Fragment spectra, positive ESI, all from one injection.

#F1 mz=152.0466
138.980 4
133.974 4
115.964 7
112.018 28
111.020 100 C4H8KO+
100.014 6
98.007 3
97.009 10
89.002 8
88.004 30
78.999 4
Assignment: Tentatively Caprolactam, OC1=NCCCCC1 (C6H11NO, [M+K]+). Another ion of the same compound would help confirm this. Estimated probability 0.60. Eluted at 8.9 min.

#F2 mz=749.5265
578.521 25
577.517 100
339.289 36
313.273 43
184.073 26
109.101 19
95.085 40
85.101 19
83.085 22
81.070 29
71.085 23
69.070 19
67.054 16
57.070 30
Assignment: Low-mass fragments fit 109.101 C8H13+, 95.085 C7H11+, 85.101 C6H13+, 83.085 C6H11+, 81.070 C6H9+, 71.085 C5H11+, 69.070 C5H9+, 67.054 C5H7+, 57.070 C4H9+. Eluted at 8.8 min.

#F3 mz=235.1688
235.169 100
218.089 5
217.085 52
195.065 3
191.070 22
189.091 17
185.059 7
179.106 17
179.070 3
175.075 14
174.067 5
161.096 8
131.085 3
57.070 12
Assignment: C15H23O2+; most likely C15H22O2 as [M+H]+. No structure assigned. Eluted at 8.6 min.

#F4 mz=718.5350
578.519 4
577.517 20 C37H69O4+
339.288 5 C21H39O3+
313.273 16 C19H37O3+
309.297 12
308.294 100 C20H38NO+
307.282 8
306.279 9 C20H36NO+
282.279 26 C18H36NO+
95.085 6 C7H11+
83.085 5 C6H11+
81.070 5 C6H9+
71.085 5 C5H11+
57.070 6 C4H9+
Assignment: C39H77NO8P+; most likely C39H76NO8P as [M+H]+. No structure assigned. Likely class: Glycerophospholipids. Estimated probability 0.85. Eluted at 8.7 min.

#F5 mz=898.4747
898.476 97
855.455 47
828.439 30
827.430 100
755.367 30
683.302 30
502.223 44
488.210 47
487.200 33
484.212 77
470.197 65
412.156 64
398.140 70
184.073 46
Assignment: Unassigned. Eluted at 8.9 min.

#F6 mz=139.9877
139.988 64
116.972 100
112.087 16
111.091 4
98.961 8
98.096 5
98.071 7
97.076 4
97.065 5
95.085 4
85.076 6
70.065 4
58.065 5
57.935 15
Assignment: Likely inorganic or metal-containing ion. This scan alone may not settle the call. Estimated probability 0.78. Eluted at 8.9 min.

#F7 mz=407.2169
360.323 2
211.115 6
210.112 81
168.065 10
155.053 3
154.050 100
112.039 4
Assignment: Low-mass fragments fit 168.065 C8H10NO3+, 154.050 C7H8NO3+. Eluted at 8.7 min.

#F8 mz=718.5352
578.521 5
577.517 25 C37H69O4+
339.288 6 C21H39O3+
313.273 16 C19H37O3+
309.297 11
308.294 100 C20H38NO+
307.282 7
306.278 7 C20H36NO+
282.279 26 C18H36NO+
95.085 7 C7H11+
83.085 6 C6H11+
81.070 6 C6H9+
71.085 6 C5H11+
57.070 6 C4H9+
Assignment: C39H77NO8P+; most likely C39H76NO8P as [M+H]+. No structure assigned. Likely class: Glycerophospholipids. Estimated probability 0.85. Eluted at 8.9 min.

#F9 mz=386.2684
386.268 100 C24H36NO3+ (precursor)
369.260 9
368.257 59 C24H34NO2+
214.107 84
199.148 8 C15H19+
196.133 24 C11H18NO2+
196.096 7 C10H14NO3+
191.179 14 C14H23+
189.164 6 C14H21+
175.148 9 C13H19+
173.132 25 C13H17+
170.117 43 C9H16NO2+
119.085 6 C9H11+
95.085 7 C7H11+
Assignment: C24H36NO3+; most likely C24H35NO3 as [M+H]+. No structure assigned. Estimated probability 0.92. Eluted at 8.9 min.

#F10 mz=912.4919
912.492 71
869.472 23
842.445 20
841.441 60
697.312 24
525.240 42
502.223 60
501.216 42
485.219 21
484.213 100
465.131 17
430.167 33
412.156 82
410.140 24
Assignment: No annotation. Eluted at 8.9 min.

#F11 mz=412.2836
412.284 58 C26H38NO3+ (precursor)
394.273 26 C26H36NO2+
384.289 8 C25H38NO2+
231.174 9 C16H23O+
225.163 10 C17H21+
224.164 7 C13H22NO2+
217.195 8 C16H25+
214.107 100
213.163 14 C16H21+
196.133 8 C11H18NO2+
196.096 10 C10H14NO3+
182.117 69 C10H16NO2+
170.117 17 C9H16NO2+
143.085 9 C11H11+
Assignment: Composition C26H38NO3+; not identified further. Likely class: Prenol lipids. Estimated probability 0.99. Eluted at 8.7 min.

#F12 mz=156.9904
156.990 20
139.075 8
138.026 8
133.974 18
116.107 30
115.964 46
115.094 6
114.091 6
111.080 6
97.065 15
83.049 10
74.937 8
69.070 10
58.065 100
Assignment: Unknown. Eluted at 8.9 min.

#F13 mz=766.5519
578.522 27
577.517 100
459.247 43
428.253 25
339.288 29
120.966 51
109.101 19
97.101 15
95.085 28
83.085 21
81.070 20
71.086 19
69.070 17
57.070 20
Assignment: Low-mass fragments fit 109.101 C8H13+, 97.101 C7H13+, 95.085 C7H11+, 83.085 C6H11+, 81.070 C6H9+, 71.086 C5H11+, 69.070 C5H9+, 57.070 C4H9+. Eluted at 8.8 min.

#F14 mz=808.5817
808.580 27 C44H84NNaO8P+ (precursor)
749.506 24 C41H75NaO8P+
626.518 7
625.515 31
603.532 9
146.981 100 C2H5NaO4P+
109.101 6 C8H13+
97.101 6 C7H13+
95.085 9 C7H11+
86.096 39 C5H12N+
83.085 6 C6H11+
81.070 9 C6H9+
69.070 7 C5H9+
67.054 7 C5H7+
Assignment: C44H84NNaO8P+; most likely C44H84NO8P as [M+Na]+. No structure assigned. Likely class: Glycerophospholipids. Estimated probability 0.70. Eluted at 8.9 min.

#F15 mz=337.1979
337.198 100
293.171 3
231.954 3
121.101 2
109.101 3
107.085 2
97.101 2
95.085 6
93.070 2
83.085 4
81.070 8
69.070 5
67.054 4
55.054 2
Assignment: Tentative formulas, best first: C17H30NaO5+ 0.15. Low-mass fragments fit 121.101 C9H13+, 109.101 C8H13+, 107.085 C8H11+, 97.101 C7H13+, 95.085 C7H11+, 93.070 C7H9+, 83.085 C6H11+, 81.070 C6H9+, 69.070 C5H9+, 67.054 C5H7+, 55.054 C4H7+. Eluted at 8.7 min.

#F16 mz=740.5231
599.501 17 C39H67O4+
551.503 36 C35H67O4+
433.231 27
337.273 23 C21H37O3+
313.273 19 C19H37O3+
307.281 13
306.278 100 C20H36NO+
120.966 25
95.085 17 C7H11+
83.086 10 C6H11+
81.070 16 C6H9+
71.085 12 C5H11+
67.054 10 C5H7+
57.070 11 C4H9+
Assignment: C41H75NO8P+; most likely C41H74NO8P as [M+H]+. No structure assigned. Likely class: Glycerophospholipids. This scan alone may not settle the call. Estimated probability 0.87. Eluted at 9.0 min.

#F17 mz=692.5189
552.505 5
551.504 22 C35H67O4+
313.273 20 C19H37O3+
283.281 12
282.279 100 C18H36NO+
109.101 4
97.101 3
95.086 8 C7H11+
85.101 6 C6H13+
83.085 4 C6H11+
81.070 4 C6H9+
71.085 8 C5H11+
67.054 3
57.070 11 C4H9+
Assignment: Probably PE 32:0, C37H74NO8P, as [M+H]+. Estimated probability 0.77. Eluted at 8.6 min.

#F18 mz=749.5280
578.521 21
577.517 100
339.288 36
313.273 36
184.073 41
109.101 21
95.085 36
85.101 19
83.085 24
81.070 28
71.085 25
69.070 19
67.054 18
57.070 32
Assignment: Low-mass fragments fit 109.101 C8H13+, 95.085 C7H11+, 85.101 C6H13+, 83.085 C6H11+, 81.070 C6H9+, 71.085 C5H11+, 69.070 C5H9+, 67.054 C5H7+, 57.070 C4H9+. Eluted at 9.0 min.

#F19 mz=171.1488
171.149 100 C9H19N2O+ (precursor)
153.091 1
130.159 2
130.050 7
111.044 2
100.112 7 C6H14N+
90.074 1
89.071 58 C3H9N2O+
84.044 5 C4H6NO+
83.085 7 C6H11+
72.044 31 C3H6NO+
55.054 2
Assignment: Tentatively 3-Cyclohexyl-1,1-dimethylurea, CN(C)C(=O)NC1CCCCC1 (C9H18N2O, [M+H]+). Estimated probability 0.52. Eluted at 8.8 min.
Ranked candidates for C9H18N2O [M+H]+: 3-Cyclohexyl-1,1-dimethylurea, CN(C)C(=O)NC1CCCCC1: 0.52; not listed: 0.48

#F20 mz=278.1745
278.175 100 C16H24NO3+ (precursor)
219.056 2
208.096 3 C11H14NO3+
182.081 3 C9H12NO3+
168.066 1 C8H10NO3+
154.050 5 C7H8NO3+
149.023 3 C8H5O3+
140.034 13 C6H6NO3+
123.116 1 C9H15+
109.101 2 C8H13+
97.101 2 C7H13+
95.085 3 C7H11+
81.070 3 C6H9+
67.054 2 C5H7+
Assignment: C16H24NO3+; most likely C16H23NO3 as [M+H]+. No structure assigned. Estimated probability 0.89. Eluted at 8.9 min.
Ranked candidates for C16H23NO3 [M+H]+: Cordypyridone B, C=CC1(C)CC(C)CC(C)C1c1c(O)ccn(O)c1=O: 0.33; CC1CC(C)C2c3c(ccn(O)c3=O)OC(C)C2(C)C1: 0.16; C=CCC1CC(C)CC(C)C1c1c(O)ccn(O)c1=O: 0.12; Hypocrellutin A, CC1CC(C)C2c3c(ccn(O)c3=O)OC(C)(C1)C2C: 0.10; not listed: 0.29

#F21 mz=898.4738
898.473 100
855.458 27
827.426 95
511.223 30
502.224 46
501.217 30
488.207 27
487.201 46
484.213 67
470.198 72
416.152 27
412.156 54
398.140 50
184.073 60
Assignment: Unknown. Eluted at 8.7 min.

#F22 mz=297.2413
279.231 46 C18H31O2+
256.263 100
147.116 18 C11H15+
121.101 23 C9H13+
109.101 25 C8H13+
100.075 17
99.080 29 C6H11O+
97.101 17 C7H13+
95.085 42 C7H11+
83.085 17 C6H11+
81.070 34 C6H9+
71.086 31 C5H11+
67.054 25 C5H7+
57.070 17 C4H9+
Assignment: Composition C18H33O3+; not identified further. Estimated probability 1.00. Eluted at 8.8 min.

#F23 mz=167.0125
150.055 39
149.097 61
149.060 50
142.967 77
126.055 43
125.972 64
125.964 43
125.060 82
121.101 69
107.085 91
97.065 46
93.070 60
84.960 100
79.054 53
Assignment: No confident match or formula. Eluted at 8.6 min.

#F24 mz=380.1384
380.138 98 C24H18N3O2+ (precursor)
323.117 10 C22H15N2O+
133.084 5
132.081 100 C9H10N+
91.054 45 C7H7+ benzyl/tropylium
Assignment: Likely Benzomalvin B, CN1C(=O)c2ccccc2-n2c(nc3ccccc3c2=O)C1=Cc1ccccc1 (C24H17N3O2, [M+H]+). Estimated probability 0.73. Eluted at 9.0 min.
Ranked candidates for C24H17N3O2 [M+H]+: Benzomalvin B, CN1C(=O)c2ccccc2-n2c(nc3ccccc3c2=O)C1=Cc1ccccc1: 0.73; not listed: 0.27

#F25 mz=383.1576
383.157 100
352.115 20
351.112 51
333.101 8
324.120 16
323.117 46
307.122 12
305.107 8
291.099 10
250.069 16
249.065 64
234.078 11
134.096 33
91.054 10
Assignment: Low-mass fragments fit 134.096 C9H12N+, 91.054 C7H7+. Eluted at 8.9 min.

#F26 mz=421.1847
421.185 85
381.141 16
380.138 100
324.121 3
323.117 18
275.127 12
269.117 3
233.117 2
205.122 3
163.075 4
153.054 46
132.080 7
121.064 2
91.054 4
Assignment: C22H29O8+; most likely C22H28O8 as [M+H]+. No structure assigned. Eluted at 8.7 min.

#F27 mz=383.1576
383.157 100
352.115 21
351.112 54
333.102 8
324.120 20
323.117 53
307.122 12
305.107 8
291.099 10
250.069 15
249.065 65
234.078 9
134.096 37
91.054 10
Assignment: [M+H]+ of C24H19N3O2; a weak lead is Benzomalvin-A, CN1C(=O)c2ccccc2-n2c(nc3ccccc3c2=O)C1Cc1ccccc1 or something close to it. The selected precursor is its M+1 isotope peak. Estimated probability 0.51. Eluted at 8.8 min.

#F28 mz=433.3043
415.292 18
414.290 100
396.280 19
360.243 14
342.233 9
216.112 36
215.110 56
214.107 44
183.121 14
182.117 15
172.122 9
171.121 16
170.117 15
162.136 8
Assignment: Low-mass fragments fit 170.117 C9H16NO2+. Eluted at 8.9 min.

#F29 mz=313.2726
313.273 100 C19H37O3+ (precursor)
273.075 57
109.101 12 C8H13+
97.101 9 C7H13+
95.085 23 C7H11+
91.054 21 C7H7+
85.101 24 C6H13+
83.085 18 C6H11+
81.070 18 C6H9+
71.085 41 C5H11+
69.070 13 C5H9+
67.054 11 C5H7+
57.070 50 C4H9+
57.034 17 C3H5O+
Assignment: Composition C19H37O3+; not identified further. Estimated probability 1.00. Eluted at 9.0 min.

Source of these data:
Species: Alternaria
Acquired on: Q Exactive
Preparation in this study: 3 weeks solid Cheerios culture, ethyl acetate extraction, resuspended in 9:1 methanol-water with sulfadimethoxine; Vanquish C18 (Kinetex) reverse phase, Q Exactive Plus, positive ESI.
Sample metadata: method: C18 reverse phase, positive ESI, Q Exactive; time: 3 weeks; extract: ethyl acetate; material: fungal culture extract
Dataset: Chemical and Genetic Fungal Diversity
